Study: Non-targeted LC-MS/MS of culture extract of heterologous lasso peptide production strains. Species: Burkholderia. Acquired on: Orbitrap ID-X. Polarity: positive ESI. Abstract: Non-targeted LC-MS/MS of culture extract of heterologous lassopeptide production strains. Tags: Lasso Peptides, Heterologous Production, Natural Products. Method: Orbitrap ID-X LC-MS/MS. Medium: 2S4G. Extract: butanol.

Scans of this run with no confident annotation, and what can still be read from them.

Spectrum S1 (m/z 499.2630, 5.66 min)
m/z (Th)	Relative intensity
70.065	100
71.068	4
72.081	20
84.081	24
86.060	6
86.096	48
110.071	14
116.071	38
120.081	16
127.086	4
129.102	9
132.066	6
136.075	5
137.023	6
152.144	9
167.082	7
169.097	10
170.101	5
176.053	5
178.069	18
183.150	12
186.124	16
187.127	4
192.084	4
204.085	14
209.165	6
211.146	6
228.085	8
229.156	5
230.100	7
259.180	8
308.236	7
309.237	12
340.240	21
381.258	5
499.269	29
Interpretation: Low-mass fragments fit 152.144 C10H18N+, 132.066 C5H10NO3+, 129.102 C6H13N2O+, 120.081 C8H10N+, 116.071 C5H10NO2+, 110.071 C5H8N3+, 86.096 C5H12N+, 86.060 C4H8NO+, 84.081 C5H10N+, 72.081 C4H10N+, 70.065 C4H8N+.

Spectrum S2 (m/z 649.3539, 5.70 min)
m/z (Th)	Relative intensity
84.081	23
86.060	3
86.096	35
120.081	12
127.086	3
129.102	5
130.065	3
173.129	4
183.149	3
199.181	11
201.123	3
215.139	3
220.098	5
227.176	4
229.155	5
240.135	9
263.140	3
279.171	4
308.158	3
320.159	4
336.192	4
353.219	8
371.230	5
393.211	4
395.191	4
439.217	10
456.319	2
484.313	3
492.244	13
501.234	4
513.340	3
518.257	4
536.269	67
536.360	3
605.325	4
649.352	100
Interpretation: Ion C29H50N6NaO9+, likely [M+Na]+ of C29H50N6O9; structure open. Another ion of the same compound would help confirm this. (p = 0.89).
Peak formulas, by exact mass: 649.352: precursor | 605.325: C27H46N6NaO8+ | 536.269: C23H39N5NaO8+ | 518.257: C23H37N5NaO7+ | 395.191: C16H28N4NaO6+ | 336.192: C17H26N3O4+ | 320.159: C14H23N3NaO4+ | 308.158: C13H23N3NaO4+ | 229.155: C11H21N2O3+ | 227.176: C12H23N2O2+ | 220.098: C12H14NO3+ | 199.181: C11H23N2O+ | 183.149: C10H19N2O+ | 173.129: C8H17N2O2+ | 130.065: C9H8N+ | 129.102: C6H13N2O+ | 120.081: C8H10N+ | 86.096: C5H12N+ | 86.060: C4H8NO+ | 84.081: C5H10N+

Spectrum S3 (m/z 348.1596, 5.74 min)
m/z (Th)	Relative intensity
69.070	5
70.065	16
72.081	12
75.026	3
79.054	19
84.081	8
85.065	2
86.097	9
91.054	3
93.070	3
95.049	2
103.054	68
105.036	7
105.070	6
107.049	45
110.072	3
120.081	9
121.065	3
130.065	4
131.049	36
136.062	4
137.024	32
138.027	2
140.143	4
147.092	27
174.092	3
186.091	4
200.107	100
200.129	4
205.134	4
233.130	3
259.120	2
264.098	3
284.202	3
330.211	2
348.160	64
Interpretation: Ranked ion formulas (unconfirmed): C22H22NO3+ 0.71; C14H26N3O5S+ 0.27. If C22H22NO3+: peaks explained: 200.107 C13H14NO+, 137.024 C7H5O3+, 131.049 C9H7O+, 120.081 C8H10N+, 107.049 C7H7O+, 105.070 C8H9+, 103.054 C8H7+, 86.097 C5H12N+, 84.081 C5H10N+, 79.054 C6H7+, 72.081 C4H10N+, 70.065 C4H8N+, 69.070 C5H9+.

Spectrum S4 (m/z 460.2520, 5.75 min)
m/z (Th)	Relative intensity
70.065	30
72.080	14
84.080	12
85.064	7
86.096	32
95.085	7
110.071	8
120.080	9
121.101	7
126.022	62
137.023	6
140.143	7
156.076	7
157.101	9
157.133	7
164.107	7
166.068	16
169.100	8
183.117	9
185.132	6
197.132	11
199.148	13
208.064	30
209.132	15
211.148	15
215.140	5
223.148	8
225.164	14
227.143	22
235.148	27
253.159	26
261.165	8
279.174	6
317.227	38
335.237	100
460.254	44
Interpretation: Best ion formula, uncertain: C26H38NO4S+. (p = 0.53).
Peak formulas, by exact mass: 460.254: precursor | 335.237: C24H31O+ | 317.227: C24H29+ | 279.174: C20H23O+ | 261.165: C20H21+ | 253.159: C18H21O+ | 235.148: C18H19+ | 227.143: C16H19O+ | 225.164: C17H21+ | 223.148: C17H19+ | 211.148: C16H19+ | 209.132: C16H17+ | 208.064: C7H14NO4S+ | 199.148: C15H19+ | 197.132: C15H17+ | 185.132: C14H17+ | 183.117: C14H15+ | 166.068: C9H12NS+ | 164.107: C10H14NO+ | 157.101: C12H13+ | 140.143: C9H18N+ | 137.023: C7H5O3+ | 126.022: C2H8NO3S+ | 121.101: C9H13+ | 120.080: C8H10N+ | 95.085: C7H11+ | 86.096: C5H12N+ | 85.064: C5H9O+ | 84.080: C5H10N+ | 72.080: C4H10N+ | 70.065: C4H8N+

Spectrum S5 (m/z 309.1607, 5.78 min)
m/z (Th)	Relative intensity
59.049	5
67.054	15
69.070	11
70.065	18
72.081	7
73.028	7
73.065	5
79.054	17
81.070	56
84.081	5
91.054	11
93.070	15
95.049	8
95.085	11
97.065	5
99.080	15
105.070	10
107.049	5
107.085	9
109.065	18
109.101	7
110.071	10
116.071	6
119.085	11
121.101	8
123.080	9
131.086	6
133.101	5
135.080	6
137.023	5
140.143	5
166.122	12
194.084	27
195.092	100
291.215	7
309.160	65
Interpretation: Ranked ion formulas (unconfirmed): C19H21N2O2+ 0.65. The first would be C19H20N2O2 as [M+H]+. If C19H21N2O2+: assigned ions: 195.092 C13H11N2+, 166.122 C10H16NO+, 135.080 C9H11O+, 133.101 C10H13+, 131.086 C10H11+, 123.080 C8H11O+, 121.101 C9H13+, 119.085 C9H11+, 116.071 C5H10NO2+, 109.101 C8H13+, 109.065 C7H9O+, 107.085 C8H11+, 107.049 C7H7O+, 105.070 C8H9+, 99.080 C6H11O+, 97.065 C6H9O+, 95.085 C7H11+, 95.049 C6H7O+, 93.070 C7H9+, 91.054 C7H7+, 84.081 C5H10N+, 81.070 C6H9+, 79.054 C6H7+, 73.065 C4H9O+, 73.028 C3H5O2+, 72.081 C4H10N+, 70.065 C4H8N+, 69.070 C5H9+, 67.054 C5H7+, 59.049 C3H7O+.

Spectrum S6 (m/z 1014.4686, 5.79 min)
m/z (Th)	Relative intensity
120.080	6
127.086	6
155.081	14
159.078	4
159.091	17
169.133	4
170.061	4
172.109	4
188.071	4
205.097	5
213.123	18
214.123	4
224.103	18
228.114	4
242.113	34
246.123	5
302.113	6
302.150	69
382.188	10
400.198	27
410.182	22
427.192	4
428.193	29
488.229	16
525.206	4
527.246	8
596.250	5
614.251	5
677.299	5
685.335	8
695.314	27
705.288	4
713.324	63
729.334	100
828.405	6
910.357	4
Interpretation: Low-mass fragments fit 159.091 C10H11N2+, 155.081 C7H11N2O2+, 127.086 C6H11N2O+.

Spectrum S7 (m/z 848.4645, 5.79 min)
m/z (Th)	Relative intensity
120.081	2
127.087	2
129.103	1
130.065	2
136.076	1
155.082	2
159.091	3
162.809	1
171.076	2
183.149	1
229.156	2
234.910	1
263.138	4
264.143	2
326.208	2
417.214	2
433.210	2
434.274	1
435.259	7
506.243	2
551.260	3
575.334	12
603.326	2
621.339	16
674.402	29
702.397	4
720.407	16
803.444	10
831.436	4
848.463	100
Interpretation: Neutral losses: NH3 to 831.436, CH3NO to 803.444. Low-mass fragments fit 171.076 C7H11N2O3+, 159.091 C10H11N2+, 155.082 C7H11N2O2+, 130.065 C9H8N+, 127.087 C6H11N2O+, 120.081 C8H10N+.

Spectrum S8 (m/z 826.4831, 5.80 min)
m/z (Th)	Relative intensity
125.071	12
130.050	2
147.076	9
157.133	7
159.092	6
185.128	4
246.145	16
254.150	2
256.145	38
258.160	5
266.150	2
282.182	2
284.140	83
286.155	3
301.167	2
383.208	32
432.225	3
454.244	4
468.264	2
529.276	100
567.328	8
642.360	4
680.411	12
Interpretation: Low-mass fragments fit 159.092 C10H11N2+, 157.133 C8H17N2O+, 147.076 C5H11N2O3+, 125.071 C6H9N2O+.

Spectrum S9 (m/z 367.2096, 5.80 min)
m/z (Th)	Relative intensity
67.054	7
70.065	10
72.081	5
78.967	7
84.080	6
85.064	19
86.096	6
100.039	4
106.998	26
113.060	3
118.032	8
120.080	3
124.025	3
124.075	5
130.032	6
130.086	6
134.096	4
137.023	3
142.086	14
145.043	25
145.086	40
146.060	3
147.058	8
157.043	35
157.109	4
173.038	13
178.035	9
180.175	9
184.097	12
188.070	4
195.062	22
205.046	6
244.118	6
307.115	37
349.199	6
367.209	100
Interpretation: Neutral losses: H2O to 349.199. Low-mass fragments fit 134.096 C9H12N+, 113.060 C6H9O2+, 100.039 C4H6NO2+, 86.096 C5H12N+, 84.080 C5H10N+, 72.081 C4H10N+, 70.065 C4H8N+, 67.054 C5H7+.

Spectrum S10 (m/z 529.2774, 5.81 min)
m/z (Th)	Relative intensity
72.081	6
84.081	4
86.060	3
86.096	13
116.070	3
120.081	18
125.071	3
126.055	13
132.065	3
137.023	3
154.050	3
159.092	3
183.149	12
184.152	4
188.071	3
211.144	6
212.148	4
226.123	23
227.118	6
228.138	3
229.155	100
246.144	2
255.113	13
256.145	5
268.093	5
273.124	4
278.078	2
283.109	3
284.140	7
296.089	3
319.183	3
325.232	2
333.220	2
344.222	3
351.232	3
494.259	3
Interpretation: Best ion formula, uncertain: C26H37N6O6+. (p = 0.57).
Peak formulas, by exact mass: 284.140: C16H18N3O2+ | 268.093: C11H14N3O5+ | 256.145: C15H18N3O+ | 255.113: C15H15N2O2+ | 229.155: C11H21N2O3+ | 227.118: C14H15N2O+ | 226.123: C15H16NO+ | 211.144: C11H19N2O2+ | 183.149: C10H19N2O+ | 126.055: C6H8NO2+ | 120.081: C8H10N+ | 86.096: C5H12N+ | 84.081: C5H10N+ | 72.081: C4H10N+

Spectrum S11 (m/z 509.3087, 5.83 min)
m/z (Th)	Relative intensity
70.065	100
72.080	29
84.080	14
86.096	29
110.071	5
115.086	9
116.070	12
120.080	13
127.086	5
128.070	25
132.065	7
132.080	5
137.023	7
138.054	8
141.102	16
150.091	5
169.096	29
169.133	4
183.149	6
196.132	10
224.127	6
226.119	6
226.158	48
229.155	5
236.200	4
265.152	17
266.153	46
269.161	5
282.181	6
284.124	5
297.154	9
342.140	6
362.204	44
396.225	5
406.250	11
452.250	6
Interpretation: Ion C24H41N6O6+, likely [M+H]+ of C24H40N6O6; structure open. Likely class: Carboxylic acids and derivatives. A better scan would help confirm this. (p = 0.88).
Peak formulas, by exact mass: 452.250: C21H34N5O6+ | 396.225: C18H30N5O5+ | 362.204: C14H28N5O6+ | 342.140: C13H20N5O6+ | 284.124: C12H18N3O5+ | 282.181: C14H24N3O3+ | 269.161: C12H21N4O3+ | 266.153: C18H20NO+ | 236.200: C15H26NO+ | 229.155: C11H21N2O3+ | 226.158: C16H20N+ | 226.119: C10H16N3O3+ | 224.127: C12H18NO3+ | 196.132: C9H16N4O+• | 183.149: C10H19N2O+ | 169.133: C9H17N2O+ | 150.091: C9H12NO+ | 141.102: C7H13N2O+ | 138.054: C7H8NO2+ | 137.023: C7H5O3+ | 132.080: C9H10N+ | 132.065: C5H10NO3+ | 128.070: C6H10NO2+ | 127.086: C6H11N2O+ | 120.080: C8H10N+ | 116.070: C5H10NO2+ | 115.086: C5H11N2O+ | 110.071: C5H8N3+ | 86.096: C5H12N+ | 84.080: C5H10N+ | 72.080: C4H10N+ | 70.065: C4H8N+

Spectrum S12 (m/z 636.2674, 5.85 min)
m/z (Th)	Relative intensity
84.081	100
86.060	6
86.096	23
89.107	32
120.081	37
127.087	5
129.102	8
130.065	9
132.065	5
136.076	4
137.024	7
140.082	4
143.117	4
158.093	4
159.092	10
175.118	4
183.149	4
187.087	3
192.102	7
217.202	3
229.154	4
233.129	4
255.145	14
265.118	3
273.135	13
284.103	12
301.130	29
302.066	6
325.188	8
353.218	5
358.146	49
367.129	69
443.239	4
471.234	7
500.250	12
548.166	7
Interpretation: Low-mass fragments fit 159.092 C10H11N2+, 130.065 C9H8N+, 129.102 C6H13N2O+, 120.081 C8H10N+, 89.107 C4H13N2+, 86.096 C5H12N+, 86.060 C4H8NO+, 84.081 C5H10N+.

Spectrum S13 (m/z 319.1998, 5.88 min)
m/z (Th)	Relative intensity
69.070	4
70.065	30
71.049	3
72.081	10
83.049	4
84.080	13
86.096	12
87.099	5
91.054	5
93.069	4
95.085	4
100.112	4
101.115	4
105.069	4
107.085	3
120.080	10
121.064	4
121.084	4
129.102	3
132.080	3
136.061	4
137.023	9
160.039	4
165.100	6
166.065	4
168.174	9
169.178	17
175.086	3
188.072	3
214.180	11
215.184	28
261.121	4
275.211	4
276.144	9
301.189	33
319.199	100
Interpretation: Ion C16H28N2NaO3+, likely [M+Na]+ of C16H28N2O3; structure open. (p = 0.73).
Peak formulas, by exact mass: 319.199: precursor | 301.189: C16H26N2NaO2+ | 276.144: C13H21N2NaO3+• | 275.211: C15H28N2NaO+ | 261.121: C12H18N2NaO3+ | 214.180: C12H24NO2+ | 175.086: C10H11N2O+ | 168.174: C11H22N+ | 165.100: C7H14N2NaO+ | 137.023: C7H5O3+ | 129.102: C6H13N2O+ | 121.064: C8H9O+ | 120.080: C8H10N+ | 107.085: C8H11+ | 105.069: C8H9+ | 100.112: C6H14N+ | 95.085: C7H11+ | 93.069: C7H9+ | 91.054: C7H7+ | 86.096: C5H12N+ | 84.080: C5H10N+ | 83.049: C5H7O+ | 72.081: C4H10N+ | 71.049: C4H7O+ | 70.065: C4H8N+ | 69.070: C5H9+

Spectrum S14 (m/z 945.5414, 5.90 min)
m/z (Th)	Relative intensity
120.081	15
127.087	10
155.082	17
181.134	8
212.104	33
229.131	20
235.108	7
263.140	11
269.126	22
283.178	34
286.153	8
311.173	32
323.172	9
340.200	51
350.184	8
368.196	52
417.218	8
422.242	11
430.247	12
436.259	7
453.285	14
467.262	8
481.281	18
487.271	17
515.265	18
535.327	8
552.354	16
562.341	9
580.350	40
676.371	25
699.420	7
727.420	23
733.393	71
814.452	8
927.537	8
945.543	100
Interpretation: Low-mass fragments fit 155.082 C7H11N2O2+, 127.087 C6H11N2O+, 120.081 C8H10N+.

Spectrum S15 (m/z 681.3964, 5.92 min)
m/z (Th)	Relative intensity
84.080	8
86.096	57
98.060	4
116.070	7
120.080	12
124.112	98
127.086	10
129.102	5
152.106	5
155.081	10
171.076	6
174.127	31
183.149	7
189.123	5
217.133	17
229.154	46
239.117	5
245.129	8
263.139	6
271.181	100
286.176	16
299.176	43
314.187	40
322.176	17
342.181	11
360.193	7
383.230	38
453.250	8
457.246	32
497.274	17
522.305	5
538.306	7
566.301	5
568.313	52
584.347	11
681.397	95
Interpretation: Ion C36H53N6O7+, likely [M+H]+ of C36H52N6O7; structure open. (p = 0.86).
Peak formulas, by exact mass: 681.397: precursor | 568.313: C30H42N5O6+ | 566.301: C35H40N3O4+ | 538.306: C34H40N3O3+ | 497.274: C22H37N6O7+ | 457.246: C24H33N4O5+ | 453.250: C25H33N4O4+ | 383.230: C18H31N4O5+ | 360.193: C19H26N3O4+ | 342.181: C19H24N3O3+ | 322.176: C16H24N3O4+ | 314.187: C18H24N3O2+ | 299.176: C18H23N2O2+ | 286.176: C13H24N3O4+ | 271.181: C17H23N2O+ | 263.139: C14H19N2O3+ | 245.129: C14H17N2O2+ | 229.154: C11H21N2O3+ | 217.133: C13H17N2O+ | 189.123: C8H17N2O3+ | 183.149: C10H19N2O+ | 174.127: C12H16N+ | 171.076: C7H11N2O3+ | 155.081: C7H11N2O2+ | 152.106: C9H14NO+ | 129.102: C6H13N2O+ | 127.086: C6H11N2O+ | 124.112: C8H14N+ | 120.080: C8H10N+ | 116.070: C5H10NO2+ | 98.060: C5H8NO+ | 86.096: C5H12N+ | 84.080: C5H10N+

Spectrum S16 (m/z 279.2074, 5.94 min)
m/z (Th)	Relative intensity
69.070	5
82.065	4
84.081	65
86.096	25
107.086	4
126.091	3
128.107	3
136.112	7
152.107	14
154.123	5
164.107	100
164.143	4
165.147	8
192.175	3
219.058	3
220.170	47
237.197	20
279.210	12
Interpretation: Ion C16H27N2O2+, likely [M+H]+ of C16H26N2O2; structure open. (p = 0.78).
Peak formulas, by exact mass: 279.210: precursor | 237.197: C14H25N2O+ | 220.170: C14H22NO+ | 164.143: C11H18N+ | 164.107: C10H14NO+ | 154.123: C9H16NO+ | 152.107: C9H14NO+ | 136.112: C9H14N+ | 86.096: C5H12N+ | 84.081: C5H10N+ | 82.065: C5H8N+ | 69.070: C5H9+
